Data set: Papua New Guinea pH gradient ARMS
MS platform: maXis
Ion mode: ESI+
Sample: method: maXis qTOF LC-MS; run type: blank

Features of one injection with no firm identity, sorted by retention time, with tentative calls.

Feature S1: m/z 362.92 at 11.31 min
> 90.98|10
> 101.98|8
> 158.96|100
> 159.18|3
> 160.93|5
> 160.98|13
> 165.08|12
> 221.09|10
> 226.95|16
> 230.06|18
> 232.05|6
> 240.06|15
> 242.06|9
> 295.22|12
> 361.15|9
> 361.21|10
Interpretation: Likely inorganic or metal-containing ion. A better scan would help confirm this.

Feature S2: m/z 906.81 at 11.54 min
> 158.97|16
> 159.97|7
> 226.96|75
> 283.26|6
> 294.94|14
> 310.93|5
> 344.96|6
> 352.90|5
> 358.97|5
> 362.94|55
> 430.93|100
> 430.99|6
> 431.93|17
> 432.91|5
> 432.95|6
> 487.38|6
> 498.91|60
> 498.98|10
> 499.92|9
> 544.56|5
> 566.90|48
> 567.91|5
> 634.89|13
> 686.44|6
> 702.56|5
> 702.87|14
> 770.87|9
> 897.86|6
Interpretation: Probably not a sample metabolite as such: salt cluster ion, C10H15O27S2Na12+. A better scan would help confirm this.

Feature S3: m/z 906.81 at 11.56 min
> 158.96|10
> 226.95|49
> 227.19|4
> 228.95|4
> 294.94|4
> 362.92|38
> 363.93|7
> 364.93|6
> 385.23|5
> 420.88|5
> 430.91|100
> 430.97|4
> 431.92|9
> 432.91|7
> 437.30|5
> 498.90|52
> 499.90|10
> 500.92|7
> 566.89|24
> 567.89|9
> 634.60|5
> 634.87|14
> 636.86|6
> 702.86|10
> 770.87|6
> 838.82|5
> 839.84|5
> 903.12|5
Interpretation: Probably not a sample metabolite as such: salt cluster ion, C10H15O27S2Na12+.

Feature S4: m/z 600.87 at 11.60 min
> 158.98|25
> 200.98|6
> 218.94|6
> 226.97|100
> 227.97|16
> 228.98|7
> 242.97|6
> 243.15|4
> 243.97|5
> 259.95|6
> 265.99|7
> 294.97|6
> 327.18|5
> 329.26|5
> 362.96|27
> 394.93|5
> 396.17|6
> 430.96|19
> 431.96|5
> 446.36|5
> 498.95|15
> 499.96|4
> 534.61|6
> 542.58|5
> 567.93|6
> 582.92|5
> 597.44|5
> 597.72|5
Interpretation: Likely inorganic or metal-containing ion. A better scan would help confirm this.

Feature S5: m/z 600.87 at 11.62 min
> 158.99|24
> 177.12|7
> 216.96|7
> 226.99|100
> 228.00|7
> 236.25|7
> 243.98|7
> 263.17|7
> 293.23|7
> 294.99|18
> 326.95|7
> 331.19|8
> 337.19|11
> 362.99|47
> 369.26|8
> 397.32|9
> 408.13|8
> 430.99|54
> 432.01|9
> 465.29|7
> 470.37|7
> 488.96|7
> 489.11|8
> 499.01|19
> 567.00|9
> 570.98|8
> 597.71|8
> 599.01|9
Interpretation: Likely inorganic or metal-containing ion. A better scan would help confirm this.

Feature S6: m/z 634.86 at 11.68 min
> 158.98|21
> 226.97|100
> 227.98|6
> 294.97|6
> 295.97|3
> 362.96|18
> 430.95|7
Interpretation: Likely inorganic or metal-containing ion.

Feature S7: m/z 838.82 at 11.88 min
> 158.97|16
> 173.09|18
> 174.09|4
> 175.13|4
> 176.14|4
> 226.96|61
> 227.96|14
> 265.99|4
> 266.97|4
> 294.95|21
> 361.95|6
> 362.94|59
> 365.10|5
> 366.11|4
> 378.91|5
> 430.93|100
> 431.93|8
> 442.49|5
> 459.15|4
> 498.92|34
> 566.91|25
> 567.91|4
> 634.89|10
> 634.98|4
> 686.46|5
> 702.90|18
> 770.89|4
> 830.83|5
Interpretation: Probably not a sample metabolite as such: salt cluster ion, C9H11N2O25Na11K+. A better scan would help confirm this.

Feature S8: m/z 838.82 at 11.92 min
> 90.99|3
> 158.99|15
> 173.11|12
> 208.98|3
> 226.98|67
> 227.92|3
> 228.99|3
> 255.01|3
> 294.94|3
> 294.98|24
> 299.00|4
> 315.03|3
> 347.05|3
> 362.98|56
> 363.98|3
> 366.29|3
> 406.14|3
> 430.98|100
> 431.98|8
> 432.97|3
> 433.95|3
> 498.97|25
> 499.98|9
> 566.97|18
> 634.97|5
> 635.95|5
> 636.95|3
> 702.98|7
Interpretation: Probably not a sample metabolite as such: salt cluster ion, C9H11N2O25Na11K+. A better scan would help confirm this.

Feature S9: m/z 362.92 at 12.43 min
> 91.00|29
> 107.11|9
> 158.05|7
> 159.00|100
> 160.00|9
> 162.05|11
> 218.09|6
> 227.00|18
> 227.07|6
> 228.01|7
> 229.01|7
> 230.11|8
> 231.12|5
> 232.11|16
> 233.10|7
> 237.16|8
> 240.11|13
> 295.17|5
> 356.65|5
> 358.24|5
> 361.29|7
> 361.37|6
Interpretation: Likely inorganic or metal-containing ion. A better scan would help confirm this.

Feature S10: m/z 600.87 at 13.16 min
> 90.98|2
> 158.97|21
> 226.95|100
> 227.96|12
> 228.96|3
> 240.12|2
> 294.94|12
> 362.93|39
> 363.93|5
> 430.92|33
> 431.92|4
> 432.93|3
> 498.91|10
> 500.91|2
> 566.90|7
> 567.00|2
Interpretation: Likely inorganic or metal-containing ion.

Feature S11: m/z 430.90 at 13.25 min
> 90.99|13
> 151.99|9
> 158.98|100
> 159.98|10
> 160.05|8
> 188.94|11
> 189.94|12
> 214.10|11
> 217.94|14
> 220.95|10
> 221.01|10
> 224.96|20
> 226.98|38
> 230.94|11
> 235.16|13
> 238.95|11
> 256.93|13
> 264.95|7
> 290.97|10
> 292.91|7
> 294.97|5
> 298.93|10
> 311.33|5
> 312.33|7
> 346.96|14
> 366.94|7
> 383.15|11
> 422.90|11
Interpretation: Likely inorganic or metal-containing ion. A better scan would help confirm this.
